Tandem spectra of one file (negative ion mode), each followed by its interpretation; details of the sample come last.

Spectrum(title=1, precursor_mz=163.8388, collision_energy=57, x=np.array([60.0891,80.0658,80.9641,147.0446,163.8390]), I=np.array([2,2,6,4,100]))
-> Reads as inorganic or metal-containing ion. This scan alone may not settle the call. (p = 0.78). RT = 2.3 min

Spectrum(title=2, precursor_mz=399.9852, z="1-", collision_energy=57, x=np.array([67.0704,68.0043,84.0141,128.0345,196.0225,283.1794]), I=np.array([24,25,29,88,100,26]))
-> Tentative formulas, best first: C10H12NO12P2-, score 0.38; C9H11N3O11PS-, score 0.12. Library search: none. RT = 2.6 min

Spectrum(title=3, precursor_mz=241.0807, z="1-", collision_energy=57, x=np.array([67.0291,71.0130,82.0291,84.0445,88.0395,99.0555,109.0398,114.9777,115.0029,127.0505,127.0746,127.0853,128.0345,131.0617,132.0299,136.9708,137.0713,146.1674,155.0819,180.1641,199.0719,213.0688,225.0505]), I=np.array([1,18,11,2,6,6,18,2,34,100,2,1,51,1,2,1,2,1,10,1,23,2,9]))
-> [M-H+HCOONa]- of C7H14N2O3; a weak lead is Gly-Val, CC(C)C(NC(=O)CN)C(=O)O or something close to it. This ion alone may not settle the call. (p = 0.52). RT = 2.6 min.
Peak formulas, by exact mass: 199.0719 = C8H11N2O4-; 155.0819 = C7H11N2O2-; 128.0345 = C5H6NO3-; 115.0029 = C4H3O4-; 109.0398 = C5H5N2O-; 99.0555 = C4H7N2O-; 88.0395 = C3H6NO2-; 82.0291 = C4H4NO-; 71.0130 = C3H3O2-

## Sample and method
Instrument: Thermo Q Exactive HF hybrid Orbitrap
Study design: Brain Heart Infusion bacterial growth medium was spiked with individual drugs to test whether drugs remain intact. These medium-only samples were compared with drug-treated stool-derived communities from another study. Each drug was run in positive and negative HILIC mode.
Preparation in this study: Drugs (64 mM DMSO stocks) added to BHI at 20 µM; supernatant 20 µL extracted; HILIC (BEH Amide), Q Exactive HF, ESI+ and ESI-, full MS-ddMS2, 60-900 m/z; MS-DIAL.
Medium: Brain Heart Infusion
Treatment: Mirtazapine
Run type: medium control
Dose: 20 µM
Material: bacterial growth medium
Title: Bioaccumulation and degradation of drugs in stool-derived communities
